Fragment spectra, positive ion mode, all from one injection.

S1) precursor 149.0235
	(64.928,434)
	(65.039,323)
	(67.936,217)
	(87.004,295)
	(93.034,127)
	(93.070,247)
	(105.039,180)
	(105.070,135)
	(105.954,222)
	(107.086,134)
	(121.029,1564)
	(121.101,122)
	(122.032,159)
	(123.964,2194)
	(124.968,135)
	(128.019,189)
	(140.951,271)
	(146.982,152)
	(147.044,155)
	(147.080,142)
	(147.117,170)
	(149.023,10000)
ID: Best ion formula, uncertain: C8H5O3+. May be an in-source fragment. Elutes at 39.5 min.

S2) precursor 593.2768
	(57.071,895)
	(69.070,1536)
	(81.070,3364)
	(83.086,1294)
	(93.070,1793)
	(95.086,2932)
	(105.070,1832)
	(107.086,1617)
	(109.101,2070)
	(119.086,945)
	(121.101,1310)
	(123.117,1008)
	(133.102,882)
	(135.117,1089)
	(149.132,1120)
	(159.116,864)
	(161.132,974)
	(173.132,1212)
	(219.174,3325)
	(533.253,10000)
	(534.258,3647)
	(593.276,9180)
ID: By mass alone: 149.132 C11H17+, 135.117 C10H15+, 133.102 C10H13+, 123.117 C9H15+, 121.101 C9H13+, 119.086 C9H11+, 109.101 C8H13+, 107.086 C8H11+, 105.070 C8H9+, 95.086 C7H11+, 93.070 C7H9+, 83.086 C6H11+. Elutes at 39.5 min.

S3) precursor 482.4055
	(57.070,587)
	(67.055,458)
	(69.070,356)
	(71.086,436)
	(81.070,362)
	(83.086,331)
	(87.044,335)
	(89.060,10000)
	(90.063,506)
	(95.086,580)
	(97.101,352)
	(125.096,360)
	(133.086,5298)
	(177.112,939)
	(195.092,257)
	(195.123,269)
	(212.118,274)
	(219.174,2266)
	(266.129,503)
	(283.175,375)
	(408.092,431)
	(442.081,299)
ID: Likely formula C25H52O7 ([M+NH4]+, ion C25H56NO7+). Class: Organooxygen compounds. This scan alone may not settle the call. Elutes at 39.5 min.
Peak assignments: 57.070 C4H9+; 67.055 C5H7+; 71.086 C5H11+; 95.086 C7H11+; 219.174 C15H23O+
Possible structures for C25H52O7 [M+NH4]+ (probability): CCCCCCCCCCCCCOCCOCCOCCOCCOCCOCCO 0.17; CCCCCCCCCCCC(C)OCCOCCOCCOCCOCCOCCO (in silico) 0.10; CC(C)CCCCCCCCCCOCCOCCOCCOCCOCCOCCO 0.03; other 0.70

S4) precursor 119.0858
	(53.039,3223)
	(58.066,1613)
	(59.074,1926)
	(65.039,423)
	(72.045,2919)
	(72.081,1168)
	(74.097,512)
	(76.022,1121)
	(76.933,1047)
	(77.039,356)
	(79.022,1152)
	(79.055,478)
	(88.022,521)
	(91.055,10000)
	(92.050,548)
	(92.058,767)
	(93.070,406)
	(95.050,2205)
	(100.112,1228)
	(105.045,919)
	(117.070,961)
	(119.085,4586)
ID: Best ion formula, uncertain: C9H11+. May be an in-source fragment. Elutes at 39.7 min.

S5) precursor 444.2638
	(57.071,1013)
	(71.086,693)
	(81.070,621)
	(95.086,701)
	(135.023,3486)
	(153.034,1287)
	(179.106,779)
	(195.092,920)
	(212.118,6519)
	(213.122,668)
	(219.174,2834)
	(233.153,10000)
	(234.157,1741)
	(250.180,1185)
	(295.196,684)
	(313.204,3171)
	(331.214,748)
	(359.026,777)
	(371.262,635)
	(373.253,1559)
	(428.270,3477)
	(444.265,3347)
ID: By mass alone: 95.086 C7H11+, 81.070 C6H9+. Tentative formulas, best first: C28H34N3O2+ 0.48. Elutes at 39.2 min.

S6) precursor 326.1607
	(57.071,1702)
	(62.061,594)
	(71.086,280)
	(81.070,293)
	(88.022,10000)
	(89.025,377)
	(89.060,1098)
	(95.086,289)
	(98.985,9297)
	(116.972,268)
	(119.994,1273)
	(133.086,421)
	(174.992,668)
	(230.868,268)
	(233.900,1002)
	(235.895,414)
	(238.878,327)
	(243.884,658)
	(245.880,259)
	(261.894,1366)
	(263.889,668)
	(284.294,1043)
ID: Tentatively CN(C)C(=S)Sc1cc(C(C)(C)C)c(O)c(C(C)(C)C)c1 or a related isomer (C17H27NOS2, [M+H]+). Much of the strong signal is not assigned to this ion. Elutes at 39.4 min.

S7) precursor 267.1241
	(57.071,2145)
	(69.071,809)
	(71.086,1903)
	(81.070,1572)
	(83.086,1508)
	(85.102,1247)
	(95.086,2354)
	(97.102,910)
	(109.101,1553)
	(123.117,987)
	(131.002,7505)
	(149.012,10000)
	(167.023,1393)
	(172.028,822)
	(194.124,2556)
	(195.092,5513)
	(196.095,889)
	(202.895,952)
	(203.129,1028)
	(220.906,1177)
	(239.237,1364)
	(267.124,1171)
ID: Likely metal adduct ion. Elutes at 39.2 min.

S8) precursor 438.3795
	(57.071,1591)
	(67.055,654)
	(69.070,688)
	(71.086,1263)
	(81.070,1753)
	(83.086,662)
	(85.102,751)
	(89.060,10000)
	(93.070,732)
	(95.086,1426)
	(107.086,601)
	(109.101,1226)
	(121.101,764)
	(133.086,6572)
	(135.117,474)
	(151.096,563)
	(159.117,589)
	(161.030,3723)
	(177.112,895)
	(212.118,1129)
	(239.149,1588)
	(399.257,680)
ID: By mass alone: 159.117 C12H15+, 133.086 C6H13O3+, 121.101 C9H13+, 109.101 C8H13+, 95.086 C7H11+, 93.070 C7H9+, 89.060 C4H9O2+, 85.102 C6H13+, 83.086 C6H11+, 71.086 C5H11+, 69.070 C5H9+. Elutes at 39.3 min.

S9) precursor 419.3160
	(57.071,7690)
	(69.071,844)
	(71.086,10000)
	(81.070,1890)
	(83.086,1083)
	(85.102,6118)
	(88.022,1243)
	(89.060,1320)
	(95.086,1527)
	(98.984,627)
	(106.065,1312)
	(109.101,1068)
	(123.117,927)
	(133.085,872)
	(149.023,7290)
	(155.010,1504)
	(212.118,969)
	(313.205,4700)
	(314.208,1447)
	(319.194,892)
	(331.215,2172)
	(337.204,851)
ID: Tentatively Diisononyl phthalate, CC(C)CCCCCCOC(=O)c1ccccc1C(=O)OCCCCCCC(C)C or a related isomer (C26H42O4, [M+H]+). Class: Benzene and substituted derivatives. Elutes at 39.8 min.
Peak assignments: 57.071 C4H9+; 69.071 C5H9+; 71.086 C5H11+; 81.070 C6H9+; 83.086 C6H11+; 85.102 C6H13+; 95.086 C7H11+; 109.101 C8H13+; 123.117 C9H15+; 149.023 C8H5O3+
Possible structures for C26H42O4 [M+H]+ (probability): Diisononyl phthalate, CC(C)CCCCCCOC(=O)c1ccccc1C(=O)OCCCCCCC(C)C 0.58; Bis(3,5,5-trimethylhexyl) phthalate, CC(CCOC(=O)c1ccccc1C(=O)OCCC(C)CC(C)(C)C)CC(C)(C)C 0.04; other 0.38

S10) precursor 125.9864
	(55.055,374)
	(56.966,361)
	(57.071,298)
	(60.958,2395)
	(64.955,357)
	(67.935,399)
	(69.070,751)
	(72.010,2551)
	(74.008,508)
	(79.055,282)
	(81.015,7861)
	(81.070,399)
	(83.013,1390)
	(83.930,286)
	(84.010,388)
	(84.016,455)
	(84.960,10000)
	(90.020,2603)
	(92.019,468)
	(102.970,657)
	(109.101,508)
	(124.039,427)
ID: No confident match or formula. Elutes at 39.5 min.

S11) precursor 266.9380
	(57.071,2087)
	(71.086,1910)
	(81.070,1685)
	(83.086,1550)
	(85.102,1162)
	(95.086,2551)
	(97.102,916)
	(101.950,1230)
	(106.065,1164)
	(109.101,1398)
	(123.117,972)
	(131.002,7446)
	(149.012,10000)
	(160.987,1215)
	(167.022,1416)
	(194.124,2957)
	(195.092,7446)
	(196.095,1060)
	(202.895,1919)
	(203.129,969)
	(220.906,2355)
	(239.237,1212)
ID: Unassigned. Elutes at 39.6 min.

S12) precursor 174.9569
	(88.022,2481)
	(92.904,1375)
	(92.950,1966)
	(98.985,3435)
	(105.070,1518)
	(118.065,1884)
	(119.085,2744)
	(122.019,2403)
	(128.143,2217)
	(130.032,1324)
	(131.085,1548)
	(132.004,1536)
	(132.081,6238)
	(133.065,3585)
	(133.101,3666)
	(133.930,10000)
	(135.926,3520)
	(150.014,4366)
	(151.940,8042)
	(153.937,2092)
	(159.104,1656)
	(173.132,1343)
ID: No annotation. Elutes at 39.8 min.

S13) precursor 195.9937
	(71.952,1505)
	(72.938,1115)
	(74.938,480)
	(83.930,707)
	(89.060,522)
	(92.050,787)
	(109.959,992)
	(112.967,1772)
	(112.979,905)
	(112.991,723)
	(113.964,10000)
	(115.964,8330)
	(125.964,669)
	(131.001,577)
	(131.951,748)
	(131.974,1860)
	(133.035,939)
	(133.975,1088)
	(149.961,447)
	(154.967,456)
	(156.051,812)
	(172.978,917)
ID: Likely inorganic or metal-containing ion. Elutes at 39.2 min.

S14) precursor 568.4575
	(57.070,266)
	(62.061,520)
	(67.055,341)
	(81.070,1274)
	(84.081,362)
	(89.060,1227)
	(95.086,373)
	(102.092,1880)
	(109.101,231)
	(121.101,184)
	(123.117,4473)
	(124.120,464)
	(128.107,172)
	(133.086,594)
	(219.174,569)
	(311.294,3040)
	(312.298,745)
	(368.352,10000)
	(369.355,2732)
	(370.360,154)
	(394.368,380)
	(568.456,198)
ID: Likely formula C33H61NO6 ([M+H]+, ion C33H62NO6+). Elutes at 39.3 min.
Peak assignments: 62.061 C2H8NO+; 81.070 C6H9+; 102.092 C5H12NO+; 123.117 C9H15+; 219.174 C15H23O+; 311.294 C20H39O2+; 368.352 C23H46NO2+; 568.456 C33H62NO6+ precursor
Possible structures for C33H61NO6 [M+H]+ (probability): CCCCCCCCCCCCCCCCCC(=O)OCCN1C(C)(C)CC(OC(=O)CCC(=O)O)CC1(C)C (in silico) 0.21; other 0.79

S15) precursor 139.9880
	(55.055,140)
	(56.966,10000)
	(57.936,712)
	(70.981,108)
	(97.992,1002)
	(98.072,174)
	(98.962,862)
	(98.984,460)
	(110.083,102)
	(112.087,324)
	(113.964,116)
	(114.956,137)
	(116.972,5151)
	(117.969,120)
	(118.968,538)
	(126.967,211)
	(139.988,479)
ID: Likely inorganic or metal-containing ion. Elutes at 39.5 min.

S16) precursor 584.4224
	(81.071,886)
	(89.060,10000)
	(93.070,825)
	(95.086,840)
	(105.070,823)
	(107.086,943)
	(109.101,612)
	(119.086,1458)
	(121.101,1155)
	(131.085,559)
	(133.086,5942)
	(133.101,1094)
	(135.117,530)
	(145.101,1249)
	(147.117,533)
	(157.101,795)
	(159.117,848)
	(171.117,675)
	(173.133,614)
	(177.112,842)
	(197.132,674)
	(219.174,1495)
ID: By mass alone: 173.133 C13H17+, 171.117 C13H15+, 159.117 C12H15+, 157.101 C12H13+, 147.117 C11H15+, 145.101 C11H13+, 135.117 C10H15+, 133.101 C10H13+, 133.086 C6H13O3+, 131.085 C10H11+, 121.101 C9H13+, 119.086 C9H11+, 109.101 C8H13+, 107.086 C8H11+, 105.070 C8H9+, 95.086 C7H11+, 93.070 C7H9+, 89.060 C4H9O2+. Elutes at 39.7 min.

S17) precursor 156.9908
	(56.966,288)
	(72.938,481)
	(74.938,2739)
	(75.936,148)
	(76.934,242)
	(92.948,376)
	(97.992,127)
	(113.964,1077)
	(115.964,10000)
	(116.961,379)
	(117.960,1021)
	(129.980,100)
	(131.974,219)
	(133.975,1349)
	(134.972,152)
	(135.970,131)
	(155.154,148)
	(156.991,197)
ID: Likely inorganic or metal-containing ion. Elutes at 39.5 min.

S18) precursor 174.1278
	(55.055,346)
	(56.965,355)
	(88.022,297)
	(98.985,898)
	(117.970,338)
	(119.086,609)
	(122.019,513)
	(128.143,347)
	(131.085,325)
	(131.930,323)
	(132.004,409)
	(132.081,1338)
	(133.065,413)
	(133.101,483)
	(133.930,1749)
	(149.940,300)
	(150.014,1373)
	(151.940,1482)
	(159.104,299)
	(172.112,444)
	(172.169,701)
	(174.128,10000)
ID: Neutral losses: C3H6 to 132.081. By mass alone: 172.112 C12H14N+, 133.101 C10H13+, 132.081 C9H10N+, 131.085 C10H11+, 119.086 C9H11+. Elutes at 39.7 min.

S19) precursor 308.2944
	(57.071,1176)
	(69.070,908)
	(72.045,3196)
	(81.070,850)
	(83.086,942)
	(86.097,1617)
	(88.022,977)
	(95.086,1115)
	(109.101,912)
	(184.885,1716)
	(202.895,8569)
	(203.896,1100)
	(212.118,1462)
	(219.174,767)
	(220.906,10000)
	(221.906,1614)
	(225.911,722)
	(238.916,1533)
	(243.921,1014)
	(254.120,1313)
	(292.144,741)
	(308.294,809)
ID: Best ion formula, uncertain: C20H38NO+. Much of the strong signal is not assigned to this ion. Elutes at 39.7 min.

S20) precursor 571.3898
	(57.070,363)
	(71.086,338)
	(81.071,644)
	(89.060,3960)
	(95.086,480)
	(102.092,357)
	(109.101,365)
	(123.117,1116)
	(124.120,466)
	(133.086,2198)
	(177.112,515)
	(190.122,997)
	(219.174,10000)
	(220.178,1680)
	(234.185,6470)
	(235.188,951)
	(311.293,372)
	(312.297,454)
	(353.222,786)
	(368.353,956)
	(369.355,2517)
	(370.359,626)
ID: By mass alone: 133.086 C6H13O3+, 123.117 C9H15+, 89.060 C4H9O2+. Elutes at 39.4 min.

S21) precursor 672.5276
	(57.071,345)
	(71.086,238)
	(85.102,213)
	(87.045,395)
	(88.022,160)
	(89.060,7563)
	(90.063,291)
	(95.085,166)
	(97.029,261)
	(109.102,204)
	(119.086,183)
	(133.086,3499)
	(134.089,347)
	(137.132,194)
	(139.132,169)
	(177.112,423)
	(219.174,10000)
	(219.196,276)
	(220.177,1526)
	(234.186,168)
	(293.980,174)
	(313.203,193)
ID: Best ion formula, uncertain: C34H74NO11+. This spectrum alone may not be enough to confirm it. Elutes at 39.2 min.
Peak assignments: 89.060 C4H9O2+; 133.086 C6H13O3+; 177.112 C8H17O4+; 219.174 C15H23O+
Possible structures for C34H70O11 [M+NH4]+ (probability): CCCCCCCCCCCCCCOCCOCCOCCOCCOCCOCCOCCOCCOCCOCCO 0.21; other 0.79

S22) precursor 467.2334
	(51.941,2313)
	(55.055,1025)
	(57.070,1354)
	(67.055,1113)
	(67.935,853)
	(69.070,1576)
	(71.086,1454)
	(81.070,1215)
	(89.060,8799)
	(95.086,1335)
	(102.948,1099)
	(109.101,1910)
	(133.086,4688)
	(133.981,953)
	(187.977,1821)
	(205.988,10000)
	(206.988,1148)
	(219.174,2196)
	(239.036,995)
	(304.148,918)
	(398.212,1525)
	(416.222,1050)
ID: By mass alone: 133.086 C6H13O3+, 109.101 C8H13+, 95.086 C7H11+, 89.060 C4H9O2+, 81.070 C6H9+, 71.086 C5H11+, 69.070 C5H9+. Elutes at 39.4 min.

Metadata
Organism: Nelumbo nucifera
Mass spectrometer: Q Exactive
Study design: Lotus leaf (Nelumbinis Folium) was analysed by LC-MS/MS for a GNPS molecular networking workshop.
This injection: method: Q Exactive; material: leaf
Study: Workshop molecular network
MassIVE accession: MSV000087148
